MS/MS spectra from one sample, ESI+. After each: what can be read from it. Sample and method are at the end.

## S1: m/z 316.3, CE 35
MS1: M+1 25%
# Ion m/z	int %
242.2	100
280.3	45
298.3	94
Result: Composition C18H38NO3+; not identified further. A better scan would help confirm this. Retention time: 2038 s.

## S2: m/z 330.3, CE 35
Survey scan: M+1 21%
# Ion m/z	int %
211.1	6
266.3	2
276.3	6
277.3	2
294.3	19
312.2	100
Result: Best ion formula, uncertain: C18H36NO4+. Retention time: 2039 s.

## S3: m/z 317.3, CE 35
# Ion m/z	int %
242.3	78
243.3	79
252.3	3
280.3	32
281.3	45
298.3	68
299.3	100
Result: Best ion formula, uncertain: C18H38NO3+. What was isolated is the M+1 isotope of that ion. Retention time: 2039 s.

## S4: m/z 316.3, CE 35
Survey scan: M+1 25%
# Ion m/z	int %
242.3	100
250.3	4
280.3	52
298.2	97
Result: Composition C18H38NO3+; not identified further. A better scan would help confirm this. Retention time: 2040 s.

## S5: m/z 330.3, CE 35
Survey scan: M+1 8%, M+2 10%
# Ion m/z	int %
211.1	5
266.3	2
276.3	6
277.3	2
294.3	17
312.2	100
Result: Best ion formula, uncertain: C18H36NO4+. A better scan would help confirm this. Retention time: 2040 s.

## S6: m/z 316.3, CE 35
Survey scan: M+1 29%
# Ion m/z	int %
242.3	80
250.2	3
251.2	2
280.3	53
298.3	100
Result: Best ion formula, uncertain: C18H38NO3+. Retention time: 2042 s.

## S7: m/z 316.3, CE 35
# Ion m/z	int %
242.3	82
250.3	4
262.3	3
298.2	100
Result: Composition C18H38NO3+; not identified further. A better scan would help confirm this. The spectrum may be mixed. Retention time: 2044 s.

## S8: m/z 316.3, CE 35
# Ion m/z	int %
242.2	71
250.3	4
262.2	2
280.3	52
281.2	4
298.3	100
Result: Composition C18H38NO3+; not identified further. A better scan would help confirm this. The spectrum may be mixed. Retention time: 2046 s.

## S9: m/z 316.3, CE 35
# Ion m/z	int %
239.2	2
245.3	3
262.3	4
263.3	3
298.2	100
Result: Best ion formula, uncertain: C18H38NO3+. A better scan would help confirm this. The spectrum may be mixed. Retention time: 2063 s.

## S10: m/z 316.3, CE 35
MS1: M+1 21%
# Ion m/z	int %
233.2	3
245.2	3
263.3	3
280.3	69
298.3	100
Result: Best ion formula, uncertain: C18H38NO3+. A better scan would help confirm this. Retention time: 2065 s.

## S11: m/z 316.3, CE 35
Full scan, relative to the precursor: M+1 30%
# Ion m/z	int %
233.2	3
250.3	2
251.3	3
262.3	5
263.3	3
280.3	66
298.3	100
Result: Best ion formula, uncertain: C18H38NO3+. A better scan would help confirm this. Retention time: 2067 s.

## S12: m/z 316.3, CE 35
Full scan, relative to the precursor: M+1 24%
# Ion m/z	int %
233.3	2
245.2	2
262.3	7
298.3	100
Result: Best ion formula, uncertain: C18H38NO3+. A better scan would help confirm this. Retention time: 2069 s.

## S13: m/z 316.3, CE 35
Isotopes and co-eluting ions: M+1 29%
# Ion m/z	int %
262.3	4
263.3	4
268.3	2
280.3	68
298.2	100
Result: Best ion formula, uncertain: C18H38NO3+. A better scan would help confirm this. Retention time: 2071 s.
Structure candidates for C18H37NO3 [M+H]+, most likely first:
- Prosopine, CC(O)CCCCCCCCCCC1CCC(O)C(CO)N1 (24%)
- not listed (76%)

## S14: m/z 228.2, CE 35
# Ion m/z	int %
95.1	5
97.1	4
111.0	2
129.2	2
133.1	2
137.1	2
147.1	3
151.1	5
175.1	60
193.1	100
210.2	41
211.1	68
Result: Best ion formula, uncertain: C13H26NO2+. This spectrum alone may not be enough to confirm it. Retention time: 2093 s.

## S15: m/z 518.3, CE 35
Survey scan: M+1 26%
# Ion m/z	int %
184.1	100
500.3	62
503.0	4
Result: Best ion formula, uncertain: C26H49NO7P+. A better scan would help confirm this. Retention time: 2227 s.

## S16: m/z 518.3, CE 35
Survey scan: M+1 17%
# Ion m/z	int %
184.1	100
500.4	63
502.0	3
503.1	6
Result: A weak lead: LPC 18:3, C26H48NO7P, [M+H]+. A better scan would help confirm this. Retention time: 2228 s.

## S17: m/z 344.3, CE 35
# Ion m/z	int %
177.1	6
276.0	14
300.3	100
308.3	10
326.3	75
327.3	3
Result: Best ion formula, uncertain: C20H42NO3+. A better scan would help confirm this. Retention time: 2333 s.

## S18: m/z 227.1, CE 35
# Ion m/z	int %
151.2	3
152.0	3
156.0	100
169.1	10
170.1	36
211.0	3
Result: Best ion formula, uncertain: C12H19O4+. Retention time: 2337 s.
Structure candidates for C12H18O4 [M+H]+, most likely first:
- Allixin, CCCCCc1oc(C)c(OC)c(=O)c1O (45%)
- not listed (55%)

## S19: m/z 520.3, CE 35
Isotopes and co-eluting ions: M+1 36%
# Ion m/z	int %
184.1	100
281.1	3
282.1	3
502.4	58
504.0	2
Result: A weak lead: LPC 18:2, C26H50NO7P, [M+H]+. A better scan would help confirm this. Retention time: 2357 s.

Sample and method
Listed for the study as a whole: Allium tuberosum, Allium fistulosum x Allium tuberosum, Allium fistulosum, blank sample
Acquired on: LTQ-FT (Thermo Fisher Scientific)
Run details: cultivar: Nakamidori; organism: Allium fistulosum x Allium tuberosum; tissue: leaf
Title: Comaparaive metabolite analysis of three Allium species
